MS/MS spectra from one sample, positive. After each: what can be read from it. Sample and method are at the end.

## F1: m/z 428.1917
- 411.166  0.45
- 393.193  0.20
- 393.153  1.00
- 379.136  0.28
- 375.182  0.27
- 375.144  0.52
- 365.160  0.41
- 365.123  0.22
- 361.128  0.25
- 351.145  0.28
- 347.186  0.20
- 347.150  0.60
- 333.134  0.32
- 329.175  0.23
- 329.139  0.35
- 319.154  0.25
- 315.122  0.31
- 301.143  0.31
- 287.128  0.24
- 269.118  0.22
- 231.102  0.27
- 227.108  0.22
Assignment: C20H30NO9+; most likely C20H26O9 as [M+NH4]+. No structure assigned. RT = 5.7 min.
Assigned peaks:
  411.166 C20H27O9+ (loss of NH3)
  375.144 C20H23O7+ (loss of 2 H2O + NH3)
  365.160 C19H25O7+ (loss of CH5NO2)
  365.123 C18H21O8+ (loss of C2H9NO)
  361.128 C19H21O7+ (loss of CH9NO2)
  351.145 C18H23O7+ (loss of C2H7NO2)
  347.150 C19H23O6+ (loss of CH7NO3)
  333.134 C18H21O6+ (loss of C2H9NO3)
  329.139 C19H21O5+ (loss of CH9NO4)
  319.154 C18H23O5+
  315.122 C18H19O5+
  301.143 C18H21O4+
  287.128 C17H19O4+
  269.118 C17H17O3+
  231.102 C14H15O3+
  227.108 C15H15O2+

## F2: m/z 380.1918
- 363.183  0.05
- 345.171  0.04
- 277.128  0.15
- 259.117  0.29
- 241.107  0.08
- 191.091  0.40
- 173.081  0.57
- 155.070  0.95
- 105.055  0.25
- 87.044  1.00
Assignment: Likely CC(O)CC(=O)OC(C)CC(=O)OC(C)CC(=O)OC(C)CC(=O)O (C16H26O9, [M+NH4]+). Likely class: Carboxylic acids and derivatives. RT = 6.2 min.
Ranked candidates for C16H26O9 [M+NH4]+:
  CC(O)CC(=O)OC(C)CC(=O)OC(C)CC(=O)OC(C)CC(=O)O: 0.71
  something else: 0.29
Assigned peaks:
  277.128 C12H21O7+
  259.117 C12H19O6+
  191.091 C8H15O5+
  173.081 C8H13O4+
  155.070 C8H11O3+
  105.055 C4H9O3+
  87.044 C4H7O2+

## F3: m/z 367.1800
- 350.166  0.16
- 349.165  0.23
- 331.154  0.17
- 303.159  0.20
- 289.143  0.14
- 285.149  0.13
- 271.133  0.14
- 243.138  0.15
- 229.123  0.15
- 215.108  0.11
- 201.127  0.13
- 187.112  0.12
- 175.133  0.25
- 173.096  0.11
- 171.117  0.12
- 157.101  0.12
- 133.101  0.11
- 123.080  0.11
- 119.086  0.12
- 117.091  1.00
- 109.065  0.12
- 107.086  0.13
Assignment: Small ions: 171.117 C13H15+, 157.101 C12H13+, 133.101 C10H13+, 123.080 C8H11O+, 119.086 C9H11+, 117.091 C6H13O2+, 109.065 C7H9O+, 107.086 C8H11+. RT = 6.3 min

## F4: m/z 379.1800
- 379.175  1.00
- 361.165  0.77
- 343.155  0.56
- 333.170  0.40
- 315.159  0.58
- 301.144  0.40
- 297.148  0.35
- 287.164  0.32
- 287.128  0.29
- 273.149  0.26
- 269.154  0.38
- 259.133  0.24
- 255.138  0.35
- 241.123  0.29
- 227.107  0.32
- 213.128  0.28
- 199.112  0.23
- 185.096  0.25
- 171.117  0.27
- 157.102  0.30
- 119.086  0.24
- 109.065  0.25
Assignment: Probably not a sample metabolite as such: calcium adduct ion, CaC16H34NO4Cl+. RT = 6.0 min

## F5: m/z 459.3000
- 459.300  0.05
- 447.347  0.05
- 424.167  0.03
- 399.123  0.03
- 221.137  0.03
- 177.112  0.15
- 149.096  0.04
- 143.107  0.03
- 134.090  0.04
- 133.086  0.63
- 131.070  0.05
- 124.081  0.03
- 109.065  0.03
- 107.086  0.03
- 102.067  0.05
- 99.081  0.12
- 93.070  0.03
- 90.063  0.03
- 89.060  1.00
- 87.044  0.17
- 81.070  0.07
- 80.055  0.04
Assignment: Small ions: 133.086 C6H13O3+, 99.081 C6H11O+, 89.060 C4H9O2+, 87.044 C4H7O2+, 81.070 C6H9+. Commonly read as 133.086 (polyethylene glycol unit), 89.060 (polyethylene glycol unit), though other structures fit. RT = 6.1 min

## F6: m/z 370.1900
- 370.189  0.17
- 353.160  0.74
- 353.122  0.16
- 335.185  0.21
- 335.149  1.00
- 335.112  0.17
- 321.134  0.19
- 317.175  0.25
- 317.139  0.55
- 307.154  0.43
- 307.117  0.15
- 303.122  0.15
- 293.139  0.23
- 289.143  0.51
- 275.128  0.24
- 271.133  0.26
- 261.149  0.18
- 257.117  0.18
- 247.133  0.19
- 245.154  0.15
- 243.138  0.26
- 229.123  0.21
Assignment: Probably not a sample metabolite as such: calcium adduct ion, CaC17H32NO5+. RT = 5.7 min

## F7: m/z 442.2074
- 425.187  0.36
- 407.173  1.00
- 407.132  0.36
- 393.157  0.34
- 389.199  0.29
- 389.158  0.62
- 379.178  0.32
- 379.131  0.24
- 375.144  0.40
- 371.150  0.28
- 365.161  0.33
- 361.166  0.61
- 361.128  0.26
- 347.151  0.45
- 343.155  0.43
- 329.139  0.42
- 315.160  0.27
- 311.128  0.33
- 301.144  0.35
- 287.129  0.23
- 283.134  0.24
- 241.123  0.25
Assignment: C21H32NO9+; most likely C21H28O9 as [M+NH4]+. No structure assigned. RT = 5.9 min.
Assigned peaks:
  375.144 C20H23O7+ (loss of CH9NO2)
  371.150 C21H23O6+ (loss of H9NO3)
  361.166 C20H25O6+ (loss of CH7NO3)
  361.128 C19H21O7+ (loss of C2H11NO2)
  343.155 C20H23O5+ (loss of CH9NO4)
  329.139 C19H21O5+
  315.160 C19H23O4+
  311.128 C19H19O4+
  301.144 C18H21O4+
  283.134 C18H19O3+
  241.123 C16H17O2+

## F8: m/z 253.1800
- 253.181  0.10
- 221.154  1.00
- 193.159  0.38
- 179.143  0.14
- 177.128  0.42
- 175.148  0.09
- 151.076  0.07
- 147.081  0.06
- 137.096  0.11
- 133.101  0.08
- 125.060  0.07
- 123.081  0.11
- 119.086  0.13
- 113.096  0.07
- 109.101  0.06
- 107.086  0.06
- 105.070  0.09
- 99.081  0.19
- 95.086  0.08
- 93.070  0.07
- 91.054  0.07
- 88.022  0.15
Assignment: C15H25O3+; most likely C15H24O3 as [M+H]+. No structure assigned. Likely class: Fatty Acyls. RT = 5.8 min.
Assigned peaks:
  253.181 C15H25O3+ (precursor)
  221.154 C14H21O2+ (loss of CH4O)
  193.159 C13H21O+ (loss of C2H4O2)
  179.143 C12H19O+ (loss of C3H6O2)
  177.128 C12H17O+ (loss of C3H8O2)
  175.148 C13H19+ (loss of C2H6O3)
  151.076 C9H11O2+
  137.096 C9H13O+
  133.101 C10H13+
  125.060 C7H9O2+
  123.081 C8H11O+
  119.086 C9H11+
  113.096 C7H13O+
  109.101 C8H13+
  107.086 C8H11+
  105.070 C8H9+
  99.081 C6H11O+
  95.086 C7H11+
  93.070 C7H9+
  91.054 C7H7+

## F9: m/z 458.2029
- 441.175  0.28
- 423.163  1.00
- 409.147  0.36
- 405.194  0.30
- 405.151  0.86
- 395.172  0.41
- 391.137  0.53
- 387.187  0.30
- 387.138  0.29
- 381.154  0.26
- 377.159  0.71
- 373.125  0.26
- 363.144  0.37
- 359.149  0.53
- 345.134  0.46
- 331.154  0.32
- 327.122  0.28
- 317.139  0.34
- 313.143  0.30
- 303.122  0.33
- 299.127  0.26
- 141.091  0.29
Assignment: C21H32NO10+; most likely C21H28O10 as [M+NH4]+. No structure assigned. RT = 5.7 min.
Assigned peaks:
  441.175 C21H29O10+ (loss of NH3)
  395.172 C20H27O8+ (loss of CH5NO2)
  381.154 C19H25O8+ (loss of C2H7NO2)
  377.159 C20H25O7+ (loss of CH7NO3)
  363.144 C19H23O7+ (loss of C2H9NO3)
  359.149 C20H23O6+ (loss of CH9NO4)
  345.134 C19H21O6+
  331.154 C19H23O5+
  317.139 C18H21O5+
  313.143 C19H21O4+
  299.127 C18H19O4+
  141.091 C8H13O2+

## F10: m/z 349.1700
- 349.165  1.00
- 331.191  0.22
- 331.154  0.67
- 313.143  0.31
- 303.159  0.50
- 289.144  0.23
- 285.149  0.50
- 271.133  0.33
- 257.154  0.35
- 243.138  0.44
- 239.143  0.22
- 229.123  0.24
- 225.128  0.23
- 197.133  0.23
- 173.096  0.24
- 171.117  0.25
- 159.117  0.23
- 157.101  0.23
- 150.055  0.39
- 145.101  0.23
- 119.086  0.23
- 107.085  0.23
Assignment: Probably not a sample metabolite as such: calcium adduct ion, CaC15H32NO3Cl+. RT = 6.2 min

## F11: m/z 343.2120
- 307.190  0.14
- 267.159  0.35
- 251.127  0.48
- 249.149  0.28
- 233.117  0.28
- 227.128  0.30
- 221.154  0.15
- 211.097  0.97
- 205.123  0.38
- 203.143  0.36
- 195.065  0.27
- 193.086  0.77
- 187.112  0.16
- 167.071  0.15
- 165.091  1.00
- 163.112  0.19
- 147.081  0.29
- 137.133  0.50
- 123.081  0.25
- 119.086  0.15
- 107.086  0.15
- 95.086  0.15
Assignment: C18H31O6+; most likely C18H30O6 as [M+H]+. No structure assigned. RT = 5.8 min.
Assigned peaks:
  307.190 C18H27O4+ (loss of 2 H2O)
  267.159 C15H23O4+ (loss of C3H8O2)
  249.149 C15H21O3+ (loss of C3H10O3)
  227.128 C12H19O4+
  221.154 C14H21O2+
  211.097 C11H15O4+
  187.112 C13H15O+
  167.071 C9H11O3+
  165.091 C10H13O2+
  163.112 C11H15O+
  147.081 C10H11O+
  137.133 C10H17+
  123.081 C8H11O+
  119.086 C9H11+
  107.086 C8H11+
  95.086 C7H11+

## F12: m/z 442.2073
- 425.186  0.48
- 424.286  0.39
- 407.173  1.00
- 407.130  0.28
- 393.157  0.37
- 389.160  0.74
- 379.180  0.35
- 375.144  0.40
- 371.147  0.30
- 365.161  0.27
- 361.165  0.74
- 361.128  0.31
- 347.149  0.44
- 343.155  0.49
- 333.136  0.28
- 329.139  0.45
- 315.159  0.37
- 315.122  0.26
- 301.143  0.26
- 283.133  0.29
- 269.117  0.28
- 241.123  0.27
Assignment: Composition C21H32NO9+; not identified further. RT = 5.8 min.
Assigned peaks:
  389.160 C21H25O7+ (loss of 2 H2O + NH3)
  375.144 C20H23O7+ (loss of CH9NO2)
  365.161 C19H25O7+ (loss of C2H7NO2)
  361.165 C20H25O6+ (loss of CH7NO3)
  361.128 C19H21O7+ (loss of C2H11NO2)
  347.149 C19H23O6+ (loss of C2H9NO3)
  343.155 C20H23O5+ (loss of CH9NO4)
  329.139 C19H21O5+
  315.159 C19H23O4+
  315.122 C18H19O5+
  301.143 C18H21O4+
  283.133 C18H19O3+
  241.123 C16H17O2+

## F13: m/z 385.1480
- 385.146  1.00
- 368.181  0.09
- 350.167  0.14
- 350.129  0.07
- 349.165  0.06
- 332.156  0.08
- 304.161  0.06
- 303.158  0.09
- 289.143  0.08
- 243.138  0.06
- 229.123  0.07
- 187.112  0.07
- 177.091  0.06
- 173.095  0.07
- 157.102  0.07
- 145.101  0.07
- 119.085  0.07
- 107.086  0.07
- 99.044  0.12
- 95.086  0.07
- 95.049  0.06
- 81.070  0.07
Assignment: C16H26NaO9+; most likely C16H26O9 as [M+Na]+. No structure assigned. Another ion of the same compound would help confirm this. RT = 5.9 min.
Assigned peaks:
  385.146 C16H26NaO9+ (precursor)
  229.123 C15H17O2+
  187.112 C13H15O+
  177.091 C11H13O2+
  173.095 C12H13O+
  157.102 C12H13+
  145.101 C11H13+
  119.085 C9H11+
  107.086 C8H11+
  99.044 C5H7O2+
  95.086 C7H11+
  95.049 C6H7O+
  81.070 C6H9+

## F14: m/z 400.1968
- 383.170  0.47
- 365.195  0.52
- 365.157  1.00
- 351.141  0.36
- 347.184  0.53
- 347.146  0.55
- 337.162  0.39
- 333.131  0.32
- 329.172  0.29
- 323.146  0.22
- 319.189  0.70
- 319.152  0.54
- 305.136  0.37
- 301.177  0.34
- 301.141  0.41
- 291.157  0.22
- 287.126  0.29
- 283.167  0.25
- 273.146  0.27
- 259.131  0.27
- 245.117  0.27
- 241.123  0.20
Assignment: Composition C19H30NO8+; not identified further. A better scan would help confirm this. RT = 6.0 min

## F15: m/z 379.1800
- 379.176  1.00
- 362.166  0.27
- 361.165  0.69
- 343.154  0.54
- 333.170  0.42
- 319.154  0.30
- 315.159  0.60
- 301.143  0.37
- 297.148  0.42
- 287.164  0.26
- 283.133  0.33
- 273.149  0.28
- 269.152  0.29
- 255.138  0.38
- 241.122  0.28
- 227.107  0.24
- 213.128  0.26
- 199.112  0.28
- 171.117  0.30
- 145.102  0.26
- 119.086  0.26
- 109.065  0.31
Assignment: Probably not a sample metabolite as such: calcium adduct ion, CaC16H34NO4Cl+. RT = 6.2 min

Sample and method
Source given for the study: environmental samples
MS platform: Q Exactive
Preparation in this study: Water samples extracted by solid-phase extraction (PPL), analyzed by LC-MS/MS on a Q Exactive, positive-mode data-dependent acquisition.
Setting: coral reef, Moorea
Extract: solid-phase extraction (PPL)
Material: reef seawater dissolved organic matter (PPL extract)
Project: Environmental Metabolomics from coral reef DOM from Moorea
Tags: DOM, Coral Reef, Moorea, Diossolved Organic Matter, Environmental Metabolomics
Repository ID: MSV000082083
